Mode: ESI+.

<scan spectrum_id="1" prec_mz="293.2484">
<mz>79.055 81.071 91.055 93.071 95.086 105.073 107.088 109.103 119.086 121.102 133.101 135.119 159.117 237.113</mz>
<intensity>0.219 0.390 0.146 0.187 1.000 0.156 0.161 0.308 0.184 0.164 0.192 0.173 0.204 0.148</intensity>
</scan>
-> C19H33O2+; most likely C19H32O2 as [M+H]+. No structure assigned. Class: Fatty Acyls. Confidence 0.90. Retention time: 5.8 min.
Peak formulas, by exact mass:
  159.117 C12H15+ loss of C7H18O2
  135.119 C10H15+ loss of C9H18O2
  133.101 C10H13+ loss of C9H20O2
  121.102 C9H13+ loss of C10H20O2
  119.086 C9H11+ loss of C10H22O2
  109.103 C8H13+ loss of C11H20O2
  95.086 C7H11+ loss of C12H22O2
  93.071 C7H9+
  91.055 C7H7+
  81.071 C6H9+
  79.055 C6H7+

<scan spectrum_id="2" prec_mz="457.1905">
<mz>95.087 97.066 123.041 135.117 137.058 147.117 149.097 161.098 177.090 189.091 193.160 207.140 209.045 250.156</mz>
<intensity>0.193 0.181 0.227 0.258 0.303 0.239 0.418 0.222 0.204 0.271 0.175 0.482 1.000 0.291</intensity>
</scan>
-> By mass alone: 147.117 C11H15+, 135.117 C10H15+, 95.087 C7H11+. Retention time: 5.8 min.

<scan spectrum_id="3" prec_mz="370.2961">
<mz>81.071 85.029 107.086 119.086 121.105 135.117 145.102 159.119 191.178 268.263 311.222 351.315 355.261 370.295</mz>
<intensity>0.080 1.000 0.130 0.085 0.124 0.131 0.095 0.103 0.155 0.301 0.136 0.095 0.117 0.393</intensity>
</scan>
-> Likely the lipid CAR 14:1 (C21H40NO4, [M]+). Confidence 0.81. Retention time: 5.9 min.
Peak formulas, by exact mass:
  370.295 C21H40NO4+ precursor
  311.222 C18H31O4+ loss of C3H9N
  159.119 C12H15+
  145.102 C11H13+
  135.117 C10H15+
  119.086 C9H11+
  107.086 C8H11+
  85.029 C4H5O2+
  81.071 C6H9+

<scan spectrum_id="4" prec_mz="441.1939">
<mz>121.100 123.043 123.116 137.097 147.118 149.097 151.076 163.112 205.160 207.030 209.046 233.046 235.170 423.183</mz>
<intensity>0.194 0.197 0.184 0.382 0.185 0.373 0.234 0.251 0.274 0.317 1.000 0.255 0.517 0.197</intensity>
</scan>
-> Neutral losses: H2O to 423.183. By mass alone: 147.118 C11H15+. Retention time: 6.4 min.

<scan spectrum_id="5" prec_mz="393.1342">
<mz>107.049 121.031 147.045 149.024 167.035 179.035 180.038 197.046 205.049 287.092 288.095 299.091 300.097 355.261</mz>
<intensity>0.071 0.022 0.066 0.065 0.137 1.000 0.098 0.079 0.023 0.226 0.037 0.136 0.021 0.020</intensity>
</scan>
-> Tentatively methylphelligrin A, COc1cc2c(c(O)c1Cc1ccccc1O)C(=O)CC(c1ccc(O)cc1)O2 or a related isomer (C23H20O6, [M+H]+). Class: Diarylheptanoids. Confidence 0.52. Retention time: 5.9 min.
Structure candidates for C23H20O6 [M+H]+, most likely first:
  0.17 COc1cc(O)c(Cc2ccccc2O)c(O)c1C(=O)C=Cc1ccc(O)cc1
  0.14 methylphelligrin A, COc1cc2c(c(O)c1Cc1ccccc1O)C(=O)CC(c1ccc(O)cc1)O2
  0.11 Methylphelligrin B, COc1cc(O)c2c(c1Cc1ccccc1O)OC(c1ccc(O)cc1)CC2=O
  0.10 COc1cc(O)c(Cc2ccccc2O)c2c1C(=O)CC(c1ccc(O)cc1)O2 (in silico)
  0.48 not listed
Peak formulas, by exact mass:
  299.091 C17H15O5+ loss of C6H6O
  287.092 C16H15O5+ loss of C7H6O
  197.046 C9H9O5+ loss of C14H12O
  179.035 C9H7O4+
  167.035 C8H7O4+
  149.024 C8H5O3+
  147.045 C9H7O2+
  107.049 C7H7O+

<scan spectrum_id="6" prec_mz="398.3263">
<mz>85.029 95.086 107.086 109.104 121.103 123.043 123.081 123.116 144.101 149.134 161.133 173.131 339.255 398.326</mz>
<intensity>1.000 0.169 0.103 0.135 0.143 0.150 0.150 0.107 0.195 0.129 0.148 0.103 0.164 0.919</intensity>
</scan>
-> Best ion formula, uncertain: C23H44NO4+. Confidence 0.87. Retention time: 6.4 min.
Peak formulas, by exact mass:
  398.326 C23H44NO4+ precursor
  339.255 C20H35O4+ loss of C3H9N
  161.133 C12H17+
  149.134 C11H17+
  123.081 C8H11O+
  107.086 C8H11+
  95.086 C7H11+
  85.029 C4H5O2+

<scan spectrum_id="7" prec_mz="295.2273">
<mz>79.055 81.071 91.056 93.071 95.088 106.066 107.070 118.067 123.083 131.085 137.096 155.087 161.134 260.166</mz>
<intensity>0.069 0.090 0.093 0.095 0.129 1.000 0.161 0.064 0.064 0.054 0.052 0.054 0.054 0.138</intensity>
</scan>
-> Composition C18H31O3+; not identified further. This scan alone may not settle the call. Some main peaks are unassigned, so the spectrum may be mixed. Retention time: 6.0 min.

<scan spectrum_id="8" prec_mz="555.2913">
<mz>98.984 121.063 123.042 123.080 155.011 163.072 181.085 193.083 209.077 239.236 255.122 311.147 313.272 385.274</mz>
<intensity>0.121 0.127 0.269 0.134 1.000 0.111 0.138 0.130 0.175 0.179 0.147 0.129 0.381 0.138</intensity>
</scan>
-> Best ion formula, uncertain: C30H44NaO8+. This scan alone may not settle the call. Confidence 0.73. Retention time: 6.4 min.
Peak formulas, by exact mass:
  311.147 C14H24NaO6+
  255.122 C11H20NaO5+
  181.085 C8H14NaO3+
  123.080 C8H11O+
  123.042 C5H8NaO2+
  121.063 C6H10NaO+

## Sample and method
Organism or sample type: Mus musculus
MS platform: maXis
Preparation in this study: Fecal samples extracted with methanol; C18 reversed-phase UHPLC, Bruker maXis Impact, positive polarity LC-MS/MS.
Run details: material: feces; method: C18 RP-UHPLC, positive mode, maXis Impact; extract: methanol
Study: SEED Mouse Fecal
